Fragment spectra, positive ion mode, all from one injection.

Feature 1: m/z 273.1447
[70.0655] 10 C4H8N+
[84.0446] 5 C4H6NO+
[84.0809] 15 C5H10N+
[86.0966] 4 C5H12N+
[98.0601] 6 C5H8NO+
[112.0758] 5 C6H10NO+
[116.0710] 6 C5H10NO2+
[130.0866] 6 C6H12NO2+
[145.0764] 4 C9H9N2+
[147.0920] 6 C9H11N2+
[159.0279] 96
[165.1025] 4 C9H13N2O+
[175.0871] 7 C10H11N2O+ loss of C2H10O4
[177.1024] 12 C10H13N2O+ loss of C2H8O4
[191.1185] 5 C11H15N2O+ loss of CH6O4
[193.0977] 4 C10H13N2O2+ loss of C2H8O3
[201.1026] 5 C12H13N2O+ loss of H8O4
[219.1130] 27 C12H15N2O2+ loss of 3 H2O
[237.1235] 19 C12H17N2O3+ loss of 2 H2O
[255.1342] 37 C12H19N2O4+ loss of H2O
[256.1378] 4
[273.1447] 100 C12H21N2O5+ (precursor)
ID: C12H21N2O5+; most likely C12H20N2O5 as [M+H]+. No structure assigned. Class: Diazines. Retention time: 0.4 min.
Candidates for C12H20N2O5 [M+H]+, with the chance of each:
- 4-[5-(3,4-dihydroxybutyl)pyrazin-2-yl]butane-1,2,3-triol, OCC(O)CCc1cnc(CC(O)C(O)CO)cn1: 6%
- 1-[6-(4-hydroxybutyl)pyrazin-2-yl]butane-1,2,3,4-tetrol, OCCCCc1cncc(C(O)C(O)C(O)CO)n1: 5%
- other: 89%

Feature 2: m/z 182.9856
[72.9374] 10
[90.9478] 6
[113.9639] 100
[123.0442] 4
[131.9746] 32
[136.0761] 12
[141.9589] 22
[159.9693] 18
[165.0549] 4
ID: Likely inorganic or metal-containing ion. Retention time: 0.4 min.

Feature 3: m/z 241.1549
[58.0656] 3 C3H8N+
[70.0291] 1 C3H4NO+
[70.0655] 5 C4H8N+
[72.0811] 1 C4H10N+
[72.9153] 1
[81.0336] 1 C5H5O+
[84.0445] 1 C4H6NO+
[84.0810] 6 C5H10N+
[86.0967] 1 C5H12N+
[91.8884] 1
[93.0625] 1
[105.0371] 12
[111.9845] 2
[112.0871] 1
[121.0651] 1 C8H9O+
[124.1590] 1
[126.0666] 1
[128.1073] 2 C7H14NO+
[129.0002] 3
[129.9957] 1
[130.0866] 1 C6H12NO2+
[136.0765] 1 C8H10NO+
[140.0346] 1 C6H6NO3+
[147.0107] 1
[164.8347] 1
[177.1390] 10 C11H17N2+ loss of CH2O2 + H2O
[178.1423] 1
[179.1181] 1 C10H15N2O+ loss of C2H6O2
[193.8643] 1
[195.1242] 1
[196.0976] 3 C10H14NO3+ loss of C2H7N
[196.1083] 1
[213.0872] 1
[218.0111] 2
[223.0723] 1
[241.1548] 100 C12H21N2O3+ (precursor)
ID: Tentative composition C12H21N2O3+. A better scan would help confirm this. Retention time: 0.4 min.

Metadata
Organism or sample type: Mus musculus
Mass spectrometer: Q Exactive
Study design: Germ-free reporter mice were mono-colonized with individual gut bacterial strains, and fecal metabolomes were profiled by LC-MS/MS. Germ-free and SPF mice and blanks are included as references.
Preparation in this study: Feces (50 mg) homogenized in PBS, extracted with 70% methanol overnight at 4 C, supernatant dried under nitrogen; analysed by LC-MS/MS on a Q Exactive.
Sample: material: feces; treatment: mono-colonized with Paraprevotella clara
Data set: Mono-Colonized GF Reporter Mice
